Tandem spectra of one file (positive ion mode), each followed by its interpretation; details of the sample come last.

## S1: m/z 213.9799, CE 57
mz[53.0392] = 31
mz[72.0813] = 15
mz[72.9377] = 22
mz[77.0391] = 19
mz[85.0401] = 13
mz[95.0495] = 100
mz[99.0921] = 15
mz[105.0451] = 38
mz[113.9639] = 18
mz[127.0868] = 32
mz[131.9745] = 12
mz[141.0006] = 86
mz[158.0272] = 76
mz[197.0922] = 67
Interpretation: No confident match or formula. The spectrum may be mixed. It comes off at 61 s.

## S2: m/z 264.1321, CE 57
mz[66.0306] = 1
mz[66.0347] = 1 "C4H4N+"
mz[70.0652] = 1 "C4H8N+"
mz[264.1320] = 100 "precursor"
Interpretation: Tentatively CC(C)CC1NC(=O)C(CCC(N)=O)NC1=O or a related isomer (C11H19N3O3, [M+Na]+). Class: Carboxylic acids and derivatives. This ion alone may not settle the call. It comes off at 61 s.

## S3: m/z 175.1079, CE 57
mz[69.0705] = 6 "C5H9+"
mz[86.0969] = 100 "C5H12N+ (C2H3NO3 lost)"
mz[129.1025] = 12 "C6H13N2O+ (CH2O2 lost)"
mz[132.1021] = 19 "C6H14NO2+ (HNCO lost)"
Interpretation: Tentatively 2-(carbamoylamino)-3-methylpentanoic acid, CCC(C)C(NC(N)=O)C(=O)O or a related isomer (C7H14N2O3, [M+H]+). Class: Carboxylic acids and derivatives. It comes off at 62 s.
Ranked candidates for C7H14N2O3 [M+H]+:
- 2-(carbamoylamino)-3-methylpentanoic acid, CCC(C)C(NC(N)=O)C(=O)O: 0.40
- CC(C)CC(NC(N)=O)C(=O)O: 0.04
- none of these: 0.56

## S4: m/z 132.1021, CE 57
mz[69.0705] = 8 "C5H9+ (CH5NO2 lost)"
mz[86.0969] = 100 "C5H12N+ (CH2O2 lost)"
Interpretation: Ion formula C6H14NO2+; adduct and structure open. Class: Carboxylic acids and derivatives. May be an in-source fragment. It comes off at 62 s.

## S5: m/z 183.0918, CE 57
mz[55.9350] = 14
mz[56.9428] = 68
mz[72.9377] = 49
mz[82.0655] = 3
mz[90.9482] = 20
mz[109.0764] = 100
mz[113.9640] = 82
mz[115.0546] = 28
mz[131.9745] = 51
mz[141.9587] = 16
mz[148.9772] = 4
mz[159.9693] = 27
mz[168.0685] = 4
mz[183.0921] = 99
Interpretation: Tentative composition C12H11N2+. Much of the strong signal is not assigned to this ion. The spectrum may be mixed. It comes off at 63 s.

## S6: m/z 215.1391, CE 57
mz[53.0392] = 11 "C4H5+"
mz[56.0501] = 23 "C3H6N+"
mz[70.0657] = 13 "C4H8N+"
mz[86.0969] = 100 "C5H12N+"
mz[95.0496] = 28 "C6H7O+"
mz[96.0529] = 26
mz[102.0553] = 44 "C4H8NO2+"
mz[121.0650] = 43 "C8H9O+ (C2H10N2O2 lost)"
mz[128.0904] = 13
mz[141.0006] = 18
mz[142.0040] = 22
mz[158.0272] = 13
mz[159.0307] = 21
mz[198.0959] = 28
Interpretation: Ion C10H19N2O3+, likely [M+H]+ of C10H18N2O3; structure open. It comes off at 65 s.

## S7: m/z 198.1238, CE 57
mz[55.0549] = 21 "C4H7+"
mz[56.0501] = 8 "C3H6N+"
mz[57.0705] = 7 "C4H9+"
mz[69.0705] = 12 "C5H9+"
mz[82.0655] = 4
mz[83.0861] = 9 "C6H11+"
mz[84.0813] = 100 "C5H10N+"
mz[87.0557] = 14 "C3H7N2O+"
mz[97.1017] = 5 "C7H13+"
mz[139.0505] = 13 "C6H7N2O2+ (C3H9N lost)"
mz[139.0867] = 33 "C7H11N2O+ (C2H5NO lost)"
mz[181.0611] = 4
mz[181.0973] = 10 "C9H13N2O2+ (NH3 lost)"
mz[198.1260] = 20 "precursor"
Interpretation: Tentative composition C9H16N3O2+. The spectrum may be mixed. It comes off at 65 s.

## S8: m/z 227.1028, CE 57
mz[56.0501] = 3
mz[70.0657] = 100 "C4H8N+"
mz[84.0449] = 38 "C4H6NO+"
mz[125.0712] = 8 "C6H9N2O+"
mz[181.0973] = 42 "C9H13N2O2+ (CH2O2 lost)"
mz[209.0922] = 86 "C10H13N2O3+ (H2O lost)"
mz[210.0957] = 6
mz[227.1028] = 11 "precursor"
Interpretation: Tentatively Cyclo(Pro-Glu), O=C(O)CCC1NC(=O)C2CCCN2C1=O or a related isomer (C10H14N2O4, [M+H]+). Class: Carboxylic acids and derivatives. It comes off at 66 s.
Ranked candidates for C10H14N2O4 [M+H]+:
- Cyclo(Pro-Glu), O=C(O)CCC1NC(=O)C2CCCN2C1=O: 0.63
- CC(C(=O)O)N1CC(=O)N2CCCC2C1=O: 0.04
- none of these: 0.33

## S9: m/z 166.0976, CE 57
mz[69.0453] = 16 "C3H5N2+ (C5H7NO lost)"
mz[70.0657] = 62 "C4H8N+ (C4H4N2O lost)"
mz[79.0547] = 4
mz[83.0609] = 6 "C4H7N2+ (C4H5NO lost)"
mz[91.0548] = 3
mz[93.0701] = 3
mz[95.0498] = 4
mz[95.0607] = 6 "C5H7N2+ (C3H5NO lost)"
mz[103.0546] = 22
mz[120.0810] = 100
mz[124.0871] = 61 "C6H10N3+ (C2H2O lost)"
mz[125.0712] = 4 "C6H9N2O+ (C2H3N lost)"
mz[138.1028] = 9 "C7H12N3+ (CO lost)"
mz[166.0981] = 35 "precursor"
Interpretation: Ion formula C8H12N3O+; adduct and structure open. It comes off at 69 s.

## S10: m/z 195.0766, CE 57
mz[70.0657] = 54 "C4H8N+"
mz[125.0711] = 100 "C6H9N2O+ (C3H2O2 lost)"
mz[153.0659] = 15 "C7H9N2O2+ (C2H2O lost)"
mz[195.0766] = 55 "precursor"
Interpretation: Tentatively O=C(O)CC1NC(=O)C2CCCN2C1=O or a related isomer (C9H12N2O4, [M+H-H2O]+). It comes off at 70 s.
Ranked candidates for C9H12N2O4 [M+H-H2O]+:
- O=C(O)CC1NC(=O)C2CCCN2C1=O: 0.61
- none of these: 0.39

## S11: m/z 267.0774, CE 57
mz[81.0339] = 1
mz[98.9847] = 1
mz[143.9267] = 1
mz[176.0561] = 2
mz[203.0794] = 21 "C9H12N2NaO2+ (CH4OS lost)"
mz[267.0776] = 100 "precursor"
Interpretation: Tentative composition C10H16N2NaO3S+. It comes off at 70 s.
Ranked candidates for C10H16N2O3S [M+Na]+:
- Cyclo(L-Pro-OMet), C[S+]([O-])CCC1NC(=O)C2CCCN2C1=O: 0.37
- none of these: 0.63

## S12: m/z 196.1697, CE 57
mz[55.0548] = 5 "C4H7+"
mz[67.0548] = 6 "C5H7+"
mz[69.0703] = 2 "C5H9+"
mz[70.0657] = 6 "C4H8N+"
mz[71.0690] = 4
mz[79.0547] = 3 "C6H7+"
mz[81.0704] = 6 "C6H9+"
mz[84.0449] = 4 "C4H6NO+"
mz[93.0703] = 2 "C7H9+"
mz[95.0859] = 5 "C7H11+"
mz[125.0713] = 4
mz[126.0750] = 9
mz[154.0693] = 2
mz[196.1697] = 100 "precursor"
Interpretation: Ion formula C12H22NO+; adduct and structure open. It comes off at 71 s.

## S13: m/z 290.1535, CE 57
mz[70.0657] = 20 "C4H8N+"
mz[84.0448] = 4 "C4H6NO+"
mz[125.0712] = 14 "C6H9N2O+"
mz[181.0972] = 100 "C9H13N2O2+"
mz[245.0953] = 47 "C10H17N2O3S+ (C2H7N lost)"
Interpretation: Tentative composition C12H24N3O3S+. It comes off at 72 s.

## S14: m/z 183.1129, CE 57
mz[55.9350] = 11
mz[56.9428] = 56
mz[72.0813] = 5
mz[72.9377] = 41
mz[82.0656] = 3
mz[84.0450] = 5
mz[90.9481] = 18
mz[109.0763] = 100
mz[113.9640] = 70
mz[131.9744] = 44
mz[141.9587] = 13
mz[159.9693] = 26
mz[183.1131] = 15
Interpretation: Ion formula C9H15N2O2+; adduct and structure open. May be an in-source fragment. Much of the strong signal is not assigned to this ion. The spectrum may be mixed. It comes off at 74 s.

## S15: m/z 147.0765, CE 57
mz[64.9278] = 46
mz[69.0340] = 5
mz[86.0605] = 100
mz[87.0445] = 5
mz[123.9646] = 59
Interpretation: [M+H]+ of C5H10N2O3; best candidate, uncertain: 4-Ureido-butyric acid, NC(=O)NCCCC(=O)O. Much of the strong signal is not assigned to this ion. It comes off at 74 s.

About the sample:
Acquired on: Thermo Q Exactive HF hybrid Orbitrap
Run type: medium control
Medium: Brain Heart Infusion
Material: bacterial growth medium
Dose: 20 µM
Treatment: Alprazolam
Data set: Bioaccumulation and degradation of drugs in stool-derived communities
